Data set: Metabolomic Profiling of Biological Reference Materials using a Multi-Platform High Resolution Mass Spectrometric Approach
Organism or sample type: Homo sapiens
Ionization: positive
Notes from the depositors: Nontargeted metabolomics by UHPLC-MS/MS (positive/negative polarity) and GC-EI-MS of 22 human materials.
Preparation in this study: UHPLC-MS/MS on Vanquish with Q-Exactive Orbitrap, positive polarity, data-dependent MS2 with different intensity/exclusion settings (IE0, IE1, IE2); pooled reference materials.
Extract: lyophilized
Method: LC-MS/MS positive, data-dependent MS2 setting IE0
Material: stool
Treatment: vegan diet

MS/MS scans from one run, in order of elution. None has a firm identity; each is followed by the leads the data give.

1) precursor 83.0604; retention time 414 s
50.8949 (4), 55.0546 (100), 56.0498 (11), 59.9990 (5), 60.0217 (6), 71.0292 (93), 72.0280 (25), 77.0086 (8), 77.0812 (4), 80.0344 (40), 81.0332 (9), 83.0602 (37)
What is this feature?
C4H7N2+; most likely C4H6N2 as [M+H]+. No structure assigned.

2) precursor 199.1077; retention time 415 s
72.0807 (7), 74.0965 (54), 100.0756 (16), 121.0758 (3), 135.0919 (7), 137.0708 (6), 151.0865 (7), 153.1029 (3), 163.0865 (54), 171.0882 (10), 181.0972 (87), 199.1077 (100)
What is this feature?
Tentatively 2-Methyl-3-(2',3',4'-trihydroxybutyl)pyrazine, Cc1nccnc1CC(O)C(O)CO (C9H14N2O3, [M+H]+). (p = 0.54).
Peaks: m/z 72.0807 C4H10N+; m/z 74.0965 C4H12N+; m/z 100.0756 C5H10NO+ (loss of C4H5NO2); m/z 135.0919 C8H11N2+ (loss of CH2O2 + H2O); m/z 137.0708 C7H9N2O+ (loss of C2H6O2); m/z 151.0865 C8H11N2O+ (loss of CH4O2); m/z 163.0865 C9H11N2O+ (loss of 2 H2O); m/z 181.0972 C9H13N2O2+ (loss of H2O); m/z 199.1077 C9H15N2O3+ precursor
Chance of each structure for C9H14N2O3 [M+H]+: 2-Methyl-3-(2',3',4'-trihydroxybutyl)pyrazine, Cc1nccnc1CC(O)C(O)CO: 0.54; 4-(6-methylpyrazin-2-yl)butane-1,2,3-triol, Cc1cncc(CC(O)C(O)CO)n1: 0.09; other: 0.37

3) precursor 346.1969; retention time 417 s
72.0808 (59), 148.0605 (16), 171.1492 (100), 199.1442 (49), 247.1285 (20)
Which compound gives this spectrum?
[M+H]+ of C15H27N3O6; a weak lead is Val-Val-Glu, CC(C)C(N)C(=O)NC(C(=O)NC(CCC(=O)O)C(=O)O)C(C)C or something close to it. Likely class: Polypeptides. (p = 0.65).
Peaks: m/z 72.0808 C4H10N+; m/z 148.0605 C5H10NO4+; m/z 171.1492 C9H19N2O+; m/z 199.1442 C10H19N2O2+; m/z 247.1285 C10H19N2O5+ (loss of C5H9NO)
Chance of each structure for C15H27N3O6 [M+H]+: Val-Val-Glu, CC(C)C(N)C(=O)NC(C(=O)NC(CCC(=O)O)C(=O)O)C(C)C: 0.65; other: 0.35

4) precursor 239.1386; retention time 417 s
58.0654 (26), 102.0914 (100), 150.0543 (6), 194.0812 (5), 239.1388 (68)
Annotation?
Best ion formula, uncertain: C12H19N2O3+. A better scan would help confirm this. (p = 0.90).
Peaks: m/z 58.0654 C3H8N+; m/z 102.0914 C5H12NO+; m/z 150.0543 C8H8NO2+ (loss of C4H11NO); m/z 194.0812 C10H12NO3+ (loss of C2H7N); m/z 239.1388 C12H19N2O3+ precursor
Chance of each structure: methyl 6-methoxy-1,2,3,4-tetrahydroquinoline-2-carboxylate, COC(=O)C1CCc2cc(OC)ccc2N1 as [M+NH4]+: 0.08; CC(=O)NCCCCn1c(C=O)ccc1CO as [M+H]+: 0.07; (4-methoxy-5,6,7,8-tetrahydroquinolin-8-yl) acetate, COc1ccnc2c1CCCC2OC(C)=O as [M+NH4]+: 0.03; other: 0.82

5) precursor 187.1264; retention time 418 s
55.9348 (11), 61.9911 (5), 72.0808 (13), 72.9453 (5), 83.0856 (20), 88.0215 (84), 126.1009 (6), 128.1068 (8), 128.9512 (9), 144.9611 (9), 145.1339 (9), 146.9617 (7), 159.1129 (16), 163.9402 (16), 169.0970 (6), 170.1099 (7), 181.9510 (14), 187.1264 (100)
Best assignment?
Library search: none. No confident formula. Low-mass fragments fit 83.0856 C6H11+, 72.0808 C4H10N+.

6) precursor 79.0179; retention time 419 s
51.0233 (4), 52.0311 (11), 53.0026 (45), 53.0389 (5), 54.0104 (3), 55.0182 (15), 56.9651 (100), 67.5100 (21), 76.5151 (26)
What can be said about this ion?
The ion is C5H3O+. May be an in-source fragment.

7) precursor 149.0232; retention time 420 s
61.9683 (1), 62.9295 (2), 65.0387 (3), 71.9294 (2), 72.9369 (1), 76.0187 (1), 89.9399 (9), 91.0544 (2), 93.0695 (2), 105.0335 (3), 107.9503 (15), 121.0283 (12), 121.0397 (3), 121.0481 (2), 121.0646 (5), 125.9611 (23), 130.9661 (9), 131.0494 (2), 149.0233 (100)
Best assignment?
Likely inorganic or metal-containing ion. (p = 0.80)

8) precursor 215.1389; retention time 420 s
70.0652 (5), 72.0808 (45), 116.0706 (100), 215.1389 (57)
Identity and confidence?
Likely Valylproline, CC(C)C(N)C(=O)N1CCCC1C(=O)O or a close isomer (C10H18N2O3, [M+H]+). (p = 0.77).
Peaks: m/z 70.0652 C4H8N+; m/z 72.0808 C4H10N+; m/z 116.0706 C5H10NO2+ (loss of C5H9NO); m/z 215.1389 C10H19N2O3+ precursor
Chance of each structure for C10H18N2O3 [M+H]+: Valylproline, CC(C)C(N)C(=O)N1CCCC1C(=O)O: 0.77; other: 0.23

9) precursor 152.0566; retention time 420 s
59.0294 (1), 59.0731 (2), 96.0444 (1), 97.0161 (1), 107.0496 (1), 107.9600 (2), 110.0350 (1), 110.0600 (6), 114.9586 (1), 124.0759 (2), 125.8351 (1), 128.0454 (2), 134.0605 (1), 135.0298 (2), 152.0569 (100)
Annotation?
The ion is C5H6N5O+.

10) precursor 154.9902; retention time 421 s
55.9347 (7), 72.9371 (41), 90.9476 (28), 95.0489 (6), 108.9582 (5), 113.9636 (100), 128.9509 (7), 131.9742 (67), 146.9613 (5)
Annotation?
Likely inorganic or metal-containing ion. (p = 0.80)

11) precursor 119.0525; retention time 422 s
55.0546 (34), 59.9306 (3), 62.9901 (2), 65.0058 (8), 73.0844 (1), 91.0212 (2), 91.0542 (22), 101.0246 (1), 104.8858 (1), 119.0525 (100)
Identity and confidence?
C5H11OS+; most likely C5H10OS as [M+H]+. No structure assigned. (p = 0.75).
Peaks: m/z 55.0546 C4H7+ (loss of CH4OS); m/z 62.9901 CH3OS+ (loss of C4H8); m/z 65.0058 CH5OS+ (loss of C4H6); m/z 91.0212 C3H7OS+ (loss of C2H4); m/z 119.0525 C5H11OS+ precursor

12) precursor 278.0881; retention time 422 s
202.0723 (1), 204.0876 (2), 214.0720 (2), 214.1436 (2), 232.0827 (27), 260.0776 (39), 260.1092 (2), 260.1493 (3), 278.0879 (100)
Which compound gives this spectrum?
Best ion formula, uncertain: C11H12N5O4+. (p = 0.60).
Peaks: m/z 204.0876 C9H10N5O+ (loss of C2H2O3); m/z 214.0720 C10H8N5O+ (loss of CH2O2 + H2O); m/z 232.0827 C10H10N5O2+ (loss of CH2O2); m/z 260.0776 C11H10N5O3+ (loss of H2O); m/z 278.0879 C11H12N5O4+ precursor

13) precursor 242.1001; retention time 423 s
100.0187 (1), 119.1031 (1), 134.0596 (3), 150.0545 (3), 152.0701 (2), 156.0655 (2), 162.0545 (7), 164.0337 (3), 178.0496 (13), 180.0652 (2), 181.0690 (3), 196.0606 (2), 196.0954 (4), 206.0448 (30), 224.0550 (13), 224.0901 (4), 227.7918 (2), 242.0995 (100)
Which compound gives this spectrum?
The ion is C9H17NNaO5+. This ion alone may not settle the call.

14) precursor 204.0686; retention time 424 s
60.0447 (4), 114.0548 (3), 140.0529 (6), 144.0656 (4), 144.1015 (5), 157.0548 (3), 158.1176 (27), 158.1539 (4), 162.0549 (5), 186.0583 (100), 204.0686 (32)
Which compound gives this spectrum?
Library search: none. Ranked ion formulas (unconfirmed): C8H14NO3S+ 0.88. Under C8H14NO3S+: main product ions: 186.0583 C8H12NO2S+, 144.1015 C7H14NO2+, 140.0529 C7H10NS+, 60.0447 C2H6NO+. Precursor loses H2O to 186.0583.

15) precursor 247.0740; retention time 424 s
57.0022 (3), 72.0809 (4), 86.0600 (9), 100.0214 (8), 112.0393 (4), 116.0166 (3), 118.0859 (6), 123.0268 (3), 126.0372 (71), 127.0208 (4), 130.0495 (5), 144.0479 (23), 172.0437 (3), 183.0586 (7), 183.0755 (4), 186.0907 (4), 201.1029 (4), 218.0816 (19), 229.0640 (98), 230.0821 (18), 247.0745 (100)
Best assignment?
Best ion formula, uncertain: C9H15N2O4S+. Likely class: Carboxylic acids and derivatives. (p = 0.79).
Peaks: m/z 72.0809 C4H10N+; m/z 86.0600 C4H8NO+; m/z 100.0214 C4H6NS+; m/z 112.0393 C5H6NO2+; m/z 118.0859 C5H12NO2+; m/z 126.0372 C6H8NS+; m/z 127.0208 C6H7OS+; m/z 130.0495 C5H8NO3+; m/z 144.0479 C6H10NOS+; m/z 183.0586 C8H11N2OS+ (loss of CH2O2 + H2O); m/z 183.0755 C8H11N2O3+ (loss of CH4OS); m/z 229.0640 C9H13N2O3S+ (loss of H2O); m/z 247.0745 C9H15N2O4S+ precursor
